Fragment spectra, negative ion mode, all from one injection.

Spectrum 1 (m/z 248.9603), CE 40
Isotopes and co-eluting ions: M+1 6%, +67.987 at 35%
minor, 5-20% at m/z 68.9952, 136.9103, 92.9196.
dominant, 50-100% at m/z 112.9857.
Reads as inorganic or metal-containing ion. Confidence 0.80. RT = 607 s

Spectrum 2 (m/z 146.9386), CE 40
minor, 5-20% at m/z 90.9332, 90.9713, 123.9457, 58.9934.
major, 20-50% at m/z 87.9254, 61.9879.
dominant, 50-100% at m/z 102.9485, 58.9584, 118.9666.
Reads as inorganic or metal-containing ion. Confidence 0.80. RT = 601 s

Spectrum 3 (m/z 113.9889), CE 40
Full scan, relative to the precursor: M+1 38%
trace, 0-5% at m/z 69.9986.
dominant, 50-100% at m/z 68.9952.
[M-H]- of C2HF3O2, probably Trifluoroacetic acid, O=C(O)C(F)(F)F. Likely class: Carboxylic acids and derivatives. The selected precursor is its M+1 isotope peak. Confidence 0.76. RT = 592 s

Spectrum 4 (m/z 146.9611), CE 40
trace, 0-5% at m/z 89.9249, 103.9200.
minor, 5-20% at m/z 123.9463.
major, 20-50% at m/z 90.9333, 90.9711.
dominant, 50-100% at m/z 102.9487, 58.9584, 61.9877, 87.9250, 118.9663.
Reads as inorganic or metal-containing ion. Confidence 0.80. The spectrum may be mixed. RT = 596 s

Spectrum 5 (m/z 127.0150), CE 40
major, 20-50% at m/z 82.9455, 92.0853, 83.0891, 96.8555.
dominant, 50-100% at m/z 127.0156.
Tentative composition C4H3N2O3-. The spectrum may be mixed. RT = 585 s

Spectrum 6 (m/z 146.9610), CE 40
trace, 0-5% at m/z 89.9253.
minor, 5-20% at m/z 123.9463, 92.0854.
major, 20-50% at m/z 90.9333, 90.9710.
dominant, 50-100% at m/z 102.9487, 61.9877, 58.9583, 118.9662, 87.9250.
Reads as inorganic or metal-containing ion. Confidence 0.80. The spectrum may be mixed. RT = 607 s

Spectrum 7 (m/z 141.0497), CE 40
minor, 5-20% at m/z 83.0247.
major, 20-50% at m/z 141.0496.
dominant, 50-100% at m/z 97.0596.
Precursor loses CO2 to 97.0596. No confident formula. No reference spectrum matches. The spectrum may be mixed. RT = 609 s

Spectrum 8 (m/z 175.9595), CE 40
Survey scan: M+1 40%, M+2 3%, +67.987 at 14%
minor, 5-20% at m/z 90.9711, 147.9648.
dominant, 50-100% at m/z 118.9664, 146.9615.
Reads as inorganic or metal-containing ion. Confidence 0.80. RT = 588 s

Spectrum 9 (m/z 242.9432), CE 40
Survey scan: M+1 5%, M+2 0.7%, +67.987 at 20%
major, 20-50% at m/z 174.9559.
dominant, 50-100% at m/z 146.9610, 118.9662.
Reads as inorganic or metal-containing ion. Confidence 0.80. RT = 605 s

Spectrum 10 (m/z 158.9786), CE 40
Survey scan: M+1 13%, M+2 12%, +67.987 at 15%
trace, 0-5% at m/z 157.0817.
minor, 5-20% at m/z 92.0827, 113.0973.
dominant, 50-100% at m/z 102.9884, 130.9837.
Precursor loses CO to 130.9837. No confident formula. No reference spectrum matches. RT = 592 s

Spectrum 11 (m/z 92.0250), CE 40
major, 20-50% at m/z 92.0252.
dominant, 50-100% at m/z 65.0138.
Precursor loses HCN to 65.0138. Ion C4H2N3-, likely [M-H]- of C4H3N3; structure open. Likely class: Organonitrogen compounds. This scan alone may not settle the call. Confidence 0.93. The spectrum may be mixed. RT = 588 s.
Candidates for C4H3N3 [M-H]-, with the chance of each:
- 2-(aminomethylidene)propanedinitrile, N#CC(C#N)=CN 0.43
- 2-aminobut-2-enedinitrile, N#CC=C(N)C#N 0.04
- 1H-pyrazole-4-carbonitrile, N#Cc1cn[nH]c1 0.03
- something else 0.50

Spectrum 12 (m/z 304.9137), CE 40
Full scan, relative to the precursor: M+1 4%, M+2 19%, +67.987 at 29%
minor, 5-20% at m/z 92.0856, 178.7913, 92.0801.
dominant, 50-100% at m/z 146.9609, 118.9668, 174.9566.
Reads as inorganic or metal-containing ion. Confidence 0.80. RT = 603 s

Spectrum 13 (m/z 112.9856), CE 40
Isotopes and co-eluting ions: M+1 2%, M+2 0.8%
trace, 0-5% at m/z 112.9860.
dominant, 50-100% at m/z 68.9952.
Precursor loses CO2 to 68.9952. [M-H]- of C2HF3O2, probably Trifluoroacetic acid, O=C(O)C(F)(F)F. Likely class: Carboxylic acids and derivatives. This scan alone may not settle the call. Confidence 0.77. RT = 608 s.
Candidates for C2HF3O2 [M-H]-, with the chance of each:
- Trifluoroacetic acid, O=C(O)C(F)(F)F 0.77
- something else 0.23

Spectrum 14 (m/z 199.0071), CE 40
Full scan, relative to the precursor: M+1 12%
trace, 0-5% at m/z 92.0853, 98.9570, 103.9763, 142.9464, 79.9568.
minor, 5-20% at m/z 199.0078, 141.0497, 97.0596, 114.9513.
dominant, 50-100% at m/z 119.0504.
Precursor loses SO3 to 119.0504. Tentative composition C8H7O4S-. The call may need more than this one scan. Confidence 0.82. RT = 602 s.
Candidates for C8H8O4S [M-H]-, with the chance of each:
- (3-ethenylphenyl)oxidanesulfonic acid, C=Cc1cccc(OS(=O)(=O)O)c1 0.19
- 4-vinylphenol sulfate, C=Cc1ccc(OS(=O)(=O)O)cc1 0.05
- something else 0.76

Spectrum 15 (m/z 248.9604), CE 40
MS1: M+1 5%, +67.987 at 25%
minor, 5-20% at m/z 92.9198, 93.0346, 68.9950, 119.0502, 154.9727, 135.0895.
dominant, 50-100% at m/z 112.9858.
Reads as inorganic or metal-containing ion. Confidence 0.80. RT = 591 s

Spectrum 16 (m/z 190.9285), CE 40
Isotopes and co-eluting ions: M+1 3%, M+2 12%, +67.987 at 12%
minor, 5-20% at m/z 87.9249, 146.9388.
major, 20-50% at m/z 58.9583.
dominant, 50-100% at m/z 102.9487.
Reads as inorganic or metal-containing ion. Confidence 0.80. RT = 591 s

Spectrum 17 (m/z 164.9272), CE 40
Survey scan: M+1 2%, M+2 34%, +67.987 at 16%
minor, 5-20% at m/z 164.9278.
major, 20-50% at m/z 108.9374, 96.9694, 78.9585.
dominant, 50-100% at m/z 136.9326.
Reads as inorganic or metal-containing ion. Confidence 0.80. RT = 606 s

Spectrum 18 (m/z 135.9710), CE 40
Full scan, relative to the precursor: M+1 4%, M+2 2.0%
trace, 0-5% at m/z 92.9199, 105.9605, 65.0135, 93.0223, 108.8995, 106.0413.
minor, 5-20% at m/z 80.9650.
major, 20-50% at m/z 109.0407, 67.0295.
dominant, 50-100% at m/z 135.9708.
Precursor loses CH2O to 105.9605. Main product ions: 105.9605 CNO3S-, 80.9650 HO3S-. Ion C2H2NO4S-, likely [M-H]- of C2H3NO4S; structure open. RT = 591 s

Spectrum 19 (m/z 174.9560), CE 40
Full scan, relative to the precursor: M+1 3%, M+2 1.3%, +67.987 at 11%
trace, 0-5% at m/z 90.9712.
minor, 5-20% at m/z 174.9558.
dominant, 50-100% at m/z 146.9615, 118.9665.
Probably not a sample metabolite as such: calcium adduct ion, CaC3H3O6-. Confidence 0.89. RT = 598 s

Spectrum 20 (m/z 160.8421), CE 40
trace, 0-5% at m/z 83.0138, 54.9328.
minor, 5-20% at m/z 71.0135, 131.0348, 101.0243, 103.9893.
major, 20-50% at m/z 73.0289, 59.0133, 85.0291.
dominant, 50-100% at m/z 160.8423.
No confident formula. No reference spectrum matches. The spectrum may be mixed. RT = 588 s

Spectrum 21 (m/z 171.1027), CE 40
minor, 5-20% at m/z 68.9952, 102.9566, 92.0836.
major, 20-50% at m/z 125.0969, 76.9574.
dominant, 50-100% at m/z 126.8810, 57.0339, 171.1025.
Precursor loses CH2O2 to 125.0969. The ion is C9H15O3-. This scan alone may not settle the call. The spectrum may be mixed. RT = 610 s

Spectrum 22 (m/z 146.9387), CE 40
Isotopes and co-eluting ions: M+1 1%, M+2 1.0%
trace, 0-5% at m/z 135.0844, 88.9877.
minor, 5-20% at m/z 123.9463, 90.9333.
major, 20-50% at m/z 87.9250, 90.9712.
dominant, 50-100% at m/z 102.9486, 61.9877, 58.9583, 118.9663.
Reads as inorganic or metal-containing ion. Confidence 0.80. RT = 590 s

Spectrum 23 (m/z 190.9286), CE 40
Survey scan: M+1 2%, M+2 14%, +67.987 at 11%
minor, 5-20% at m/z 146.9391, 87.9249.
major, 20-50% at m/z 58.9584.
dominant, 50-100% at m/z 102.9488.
Reads as inorganic or metal-containing ion. Confidence 0.80. RT = 602 s

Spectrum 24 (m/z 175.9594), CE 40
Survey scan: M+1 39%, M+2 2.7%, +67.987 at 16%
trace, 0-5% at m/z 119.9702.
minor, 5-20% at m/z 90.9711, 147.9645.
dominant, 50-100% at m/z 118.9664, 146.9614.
Reads as inorganic or metal-containing ion. Confidence 0.80. RT = 609 s

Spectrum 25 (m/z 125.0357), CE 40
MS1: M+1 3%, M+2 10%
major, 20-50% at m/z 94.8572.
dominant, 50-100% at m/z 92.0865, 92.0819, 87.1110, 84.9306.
Tentative composition C5H5N2O2-. Much of the strong signal is not assigned to this ion. RT = 586 s

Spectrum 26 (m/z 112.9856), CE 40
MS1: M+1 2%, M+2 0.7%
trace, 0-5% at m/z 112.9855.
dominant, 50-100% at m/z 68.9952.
Precursor loses CO2 to 68.9952. [M-H]- of C2HF3O2; a weak lead is Trifluoroacetic acid, O=C(O)C(F)(F)F or something close to it. Likely class: Carboxylic acids and derivatives. Confidence 0.51. RT = 597 s.
Candidates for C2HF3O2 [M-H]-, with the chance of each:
- Trifluoroacetic acid, O=C(O)C(F)(F)F 0.48
- something else 0.52

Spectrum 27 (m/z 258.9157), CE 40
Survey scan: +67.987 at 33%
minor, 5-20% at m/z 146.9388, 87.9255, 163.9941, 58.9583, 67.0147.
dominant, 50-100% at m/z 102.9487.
Reads as inorganic or metal-containing ion. Confidence 0.80. RT = 597 s

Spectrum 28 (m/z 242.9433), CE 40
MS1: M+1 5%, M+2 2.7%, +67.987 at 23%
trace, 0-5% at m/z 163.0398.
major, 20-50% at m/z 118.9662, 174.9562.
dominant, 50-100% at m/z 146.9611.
Reads as inorganic or metal-containing ion. This scan alone may not settle the call. Confidence 0.78. RT = 594 s

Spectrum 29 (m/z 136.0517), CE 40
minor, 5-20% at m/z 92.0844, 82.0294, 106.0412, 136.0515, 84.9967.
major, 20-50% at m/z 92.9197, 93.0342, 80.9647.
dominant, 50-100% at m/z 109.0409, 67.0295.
Precursor loses HCN to 109.0409. Ion C6H6N3O-, likely [M-H]- of C6H7N3O; structure open. Confidence 0.75. The spectrum may be mixed. RT = 593 s

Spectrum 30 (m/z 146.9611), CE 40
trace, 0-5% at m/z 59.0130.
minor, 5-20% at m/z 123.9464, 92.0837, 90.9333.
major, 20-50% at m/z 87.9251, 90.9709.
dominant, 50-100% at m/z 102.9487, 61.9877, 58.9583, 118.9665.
Reads as inorganic or metal-containing ion. Confidence 0.80. The spectrum may be mixed. RT = 584 s

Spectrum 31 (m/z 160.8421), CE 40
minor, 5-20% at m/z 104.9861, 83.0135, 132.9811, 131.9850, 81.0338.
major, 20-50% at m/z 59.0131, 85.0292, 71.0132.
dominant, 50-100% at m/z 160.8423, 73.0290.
No confident formula. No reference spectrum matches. The spectrum may be mixed. RT = 611 s

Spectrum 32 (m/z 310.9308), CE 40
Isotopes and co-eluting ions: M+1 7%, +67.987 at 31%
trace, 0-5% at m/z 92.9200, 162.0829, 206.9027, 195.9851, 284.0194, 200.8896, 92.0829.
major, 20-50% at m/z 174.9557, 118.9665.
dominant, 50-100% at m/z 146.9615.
Reads as inorganic or metal-containing ion. This scan alone may not settle the call. Confidence 0.78. RT = 606 s

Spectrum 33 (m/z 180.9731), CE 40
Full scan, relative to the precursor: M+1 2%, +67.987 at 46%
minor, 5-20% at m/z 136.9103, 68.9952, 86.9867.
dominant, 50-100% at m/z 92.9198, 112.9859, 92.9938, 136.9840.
Precursor loses CO2 to 136.9840. Tentative composition C3HF3NaO4-. This ion alone may not settle the call. Confidence 0.82. RT = 599 s

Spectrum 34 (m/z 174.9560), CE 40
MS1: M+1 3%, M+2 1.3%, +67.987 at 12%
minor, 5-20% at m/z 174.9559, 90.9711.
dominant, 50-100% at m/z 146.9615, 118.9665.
Probably not a sample metabolite as such: calcium adduct ion, CaC3H3O6-. Confidence 0.89. RT = 587 s

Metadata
Organism or sample type: Canis lupus familiaris
Acquired on: Thermo Q Exactive Orbitrap
Sample: material: serum; chromatography: Reversed phase; ACE Excel 2 C18-PFP (100 x 2.1mm, 2um)
Data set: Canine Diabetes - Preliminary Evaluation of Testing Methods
